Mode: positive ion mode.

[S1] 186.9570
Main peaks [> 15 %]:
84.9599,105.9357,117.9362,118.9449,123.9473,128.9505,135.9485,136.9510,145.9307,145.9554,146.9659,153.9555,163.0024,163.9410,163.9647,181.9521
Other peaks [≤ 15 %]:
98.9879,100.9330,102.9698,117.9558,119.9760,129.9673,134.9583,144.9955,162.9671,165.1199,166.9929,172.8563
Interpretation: Likely inorganic or metal-containing ion. A better scan would help confirm this. Retention time: 13.4 min.

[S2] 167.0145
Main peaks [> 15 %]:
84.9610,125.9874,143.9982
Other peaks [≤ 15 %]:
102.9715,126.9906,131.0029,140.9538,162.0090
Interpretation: Reads as manganese adduct ion (MnC6H10NO+). Retention time: 13.5 min.

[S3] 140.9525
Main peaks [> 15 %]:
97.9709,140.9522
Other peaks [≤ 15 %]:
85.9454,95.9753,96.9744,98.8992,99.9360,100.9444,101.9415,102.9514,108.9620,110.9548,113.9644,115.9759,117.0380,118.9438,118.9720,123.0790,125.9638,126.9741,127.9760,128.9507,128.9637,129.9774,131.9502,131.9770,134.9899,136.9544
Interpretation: Likely inorganic or metal-containing ion. A better scan would help confirm this. Retention time: 13.4 min.

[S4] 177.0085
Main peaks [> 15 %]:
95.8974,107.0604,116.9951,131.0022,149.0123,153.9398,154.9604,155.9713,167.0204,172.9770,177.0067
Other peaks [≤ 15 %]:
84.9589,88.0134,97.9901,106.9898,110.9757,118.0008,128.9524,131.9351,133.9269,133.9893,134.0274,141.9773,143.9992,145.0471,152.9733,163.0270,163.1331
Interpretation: Neutral losses: CH2O2 to 131.0022. Formula: undetermined. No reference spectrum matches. Retention time: 13.4 min.

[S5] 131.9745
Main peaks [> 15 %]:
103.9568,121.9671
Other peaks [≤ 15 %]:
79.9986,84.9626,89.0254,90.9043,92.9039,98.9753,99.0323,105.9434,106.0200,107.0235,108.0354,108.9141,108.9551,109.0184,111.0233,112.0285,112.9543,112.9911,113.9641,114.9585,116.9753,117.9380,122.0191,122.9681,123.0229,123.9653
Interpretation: Likely inorganic or metal-containing ion. Retention time: 13.5 min.

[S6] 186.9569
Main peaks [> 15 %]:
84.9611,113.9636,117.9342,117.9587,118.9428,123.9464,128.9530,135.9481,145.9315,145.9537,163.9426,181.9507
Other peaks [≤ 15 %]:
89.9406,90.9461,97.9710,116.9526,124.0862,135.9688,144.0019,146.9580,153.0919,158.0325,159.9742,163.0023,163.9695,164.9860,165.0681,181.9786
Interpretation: Likely inorganic or metal-containing ion. Retention time: 13.4 min.

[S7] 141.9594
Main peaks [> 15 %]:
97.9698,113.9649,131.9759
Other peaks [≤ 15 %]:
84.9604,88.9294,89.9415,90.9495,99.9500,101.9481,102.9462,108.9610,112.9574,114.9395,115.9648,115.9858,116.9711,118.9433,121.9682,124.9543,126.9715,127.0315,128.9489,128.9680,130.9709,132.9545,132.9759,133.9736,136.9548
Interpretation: Likely inorganic or metal-containing ion. Retention time: 13.4 min.

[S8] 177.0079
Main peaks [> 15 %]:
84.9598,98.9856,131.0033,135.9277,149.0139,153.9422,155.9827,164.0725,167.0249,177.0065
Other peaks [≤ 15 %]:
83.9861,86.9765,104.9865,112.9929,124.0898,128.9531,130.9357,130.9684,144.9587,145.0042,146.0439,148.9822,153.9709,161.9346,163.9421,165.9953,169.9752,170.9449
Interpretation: Neutral losses: CO to 149.0139, CH2O2 to 131.0033, CH2O2 + H2O to 112.9929. Formula: undetermined. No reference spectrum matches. Retention time: 13.5 min.

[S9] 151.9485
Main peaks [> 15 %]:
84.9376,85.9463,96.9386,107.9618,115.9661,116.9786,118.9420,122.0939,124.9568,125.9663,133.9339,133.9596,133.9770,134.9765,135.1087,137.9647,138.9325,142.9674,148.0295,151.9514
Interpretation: Likely inorganic or metal-containing ion. Retention time: 13.3 min.

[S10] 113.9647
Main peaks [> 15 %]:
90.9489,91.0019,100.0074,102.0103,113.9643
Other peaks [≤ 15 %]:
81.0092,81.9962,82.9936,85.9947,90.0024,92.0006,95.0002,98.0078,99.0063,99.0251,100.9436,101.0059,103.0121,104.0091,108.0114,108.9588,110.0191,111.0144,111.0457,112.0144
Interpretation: Reads as iron adduct ion (FeC2H4NO+). A better scan would help confirm this. Retention time: 13.4 min.

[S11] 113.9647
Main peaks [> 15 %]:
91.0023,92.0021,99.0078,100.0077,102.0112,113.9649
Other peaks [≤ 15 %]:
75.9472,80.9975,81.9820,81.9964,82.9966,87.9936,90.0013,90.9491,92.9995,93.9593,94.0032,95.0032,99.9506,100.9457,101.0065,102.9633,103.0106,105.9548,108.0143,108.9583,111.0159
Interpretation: Reads as iron adduct ion (FeC2H4NO+). A better scan would help confirm this. Retention time: 13.3 min.

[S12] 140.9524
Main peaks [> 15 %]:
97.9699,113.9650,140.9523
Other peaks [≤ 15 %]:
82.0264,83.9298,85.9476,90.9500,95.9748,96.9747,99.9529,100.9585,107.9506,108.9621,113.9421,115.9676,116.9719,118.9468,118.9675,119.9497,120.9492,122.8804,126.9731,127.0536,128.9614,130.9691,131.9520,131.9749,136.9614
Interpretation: Likely inorganic or metal-containing ion. Retention time: 13.4 min.

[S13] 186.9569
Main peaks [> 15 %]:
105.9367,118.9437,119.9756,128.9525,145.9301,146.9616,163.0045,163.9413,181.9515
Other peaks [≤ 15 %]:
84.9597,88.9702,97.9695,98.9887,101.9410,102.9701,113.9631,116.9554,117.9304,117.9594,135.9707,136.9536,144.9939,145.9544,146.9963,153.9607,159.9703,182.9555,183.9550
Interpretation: Likely inorganic or metal-containing ion. Retention time: 13.4 min.

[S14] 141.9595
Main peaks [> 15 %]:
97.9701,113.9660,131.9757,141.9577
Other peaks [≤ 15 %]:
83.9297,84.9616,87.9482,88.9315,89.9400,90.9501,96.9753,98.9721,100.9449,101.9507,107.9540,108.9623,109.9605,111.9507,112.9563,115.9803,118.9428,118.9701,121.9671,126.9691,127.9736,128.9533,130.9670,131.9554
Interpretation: Likely inorganic or metal-containing ion. Retention time: 13.5 min.

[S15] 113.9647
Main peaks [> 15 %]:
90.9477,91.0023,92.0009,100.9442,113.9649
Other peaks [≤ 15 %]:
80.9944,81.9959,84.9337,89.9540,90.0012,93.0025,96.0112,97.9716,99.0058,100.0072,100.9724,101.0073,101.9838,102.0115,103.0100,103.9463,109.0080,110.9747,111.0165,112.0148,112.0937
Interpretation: Reads as iron adduct ion (FeC2H4NO+). A better scan would help confirm this. Retention time: 13.4 min.

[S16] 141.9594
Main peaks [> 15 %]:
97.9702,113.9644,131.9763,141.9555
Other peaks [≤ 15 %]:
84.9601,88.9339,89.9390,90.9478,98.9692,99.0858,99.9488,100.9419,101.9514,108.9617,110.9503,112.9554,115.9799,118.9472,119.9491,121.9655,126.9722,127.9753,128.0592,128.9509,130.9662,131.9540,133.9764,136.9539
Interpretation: Likely inorganic or metal-containing ion. Retention time: 13.4 min.

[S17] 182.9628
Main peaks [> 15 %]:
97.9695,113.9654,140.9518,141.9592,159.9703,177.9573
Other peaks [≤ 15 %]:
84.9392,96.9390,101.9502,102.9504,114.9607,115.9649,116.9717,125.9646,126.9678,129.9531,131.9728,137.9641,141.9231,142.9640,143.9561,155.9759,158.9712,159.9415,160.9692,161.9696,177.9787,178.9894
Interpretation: Likely inorganic or metal-containing ion. Retention time: 13.3 min.

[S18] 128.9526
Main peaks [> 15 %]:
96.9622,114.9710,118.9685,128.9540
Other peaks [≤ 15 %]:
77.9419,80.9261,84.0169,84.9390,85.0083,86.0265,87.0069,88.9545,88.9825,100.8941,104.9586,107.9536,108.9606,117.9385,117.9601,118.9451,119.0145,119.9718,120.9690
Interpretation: Likely inorganic or metal-containing ion. Retention time: 13.4 min.

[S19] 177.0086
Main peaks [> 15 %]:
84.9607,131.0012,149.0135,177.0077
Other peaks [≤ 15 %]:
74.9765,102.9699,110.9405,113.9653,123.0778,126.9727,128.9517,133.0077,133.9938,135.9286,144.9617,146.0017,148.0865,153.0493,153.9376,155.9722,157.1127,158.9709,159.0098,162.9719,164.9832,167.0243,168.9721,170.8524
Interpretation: Neutral losses: CO to 149.0135. Formula: undetermined. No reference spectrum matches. Retention time: 13.5 min.

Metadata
Organism: Mus musculus
MS platform: maXis 4G
Preparation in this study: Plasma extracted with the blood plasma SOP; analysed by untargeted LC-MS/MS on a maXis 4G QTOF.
This injection: group: germ-free mouse
Title: Nobel twin study blood plasma
Keywords: blood, serum, twins, NAFLD, Cirrhosis
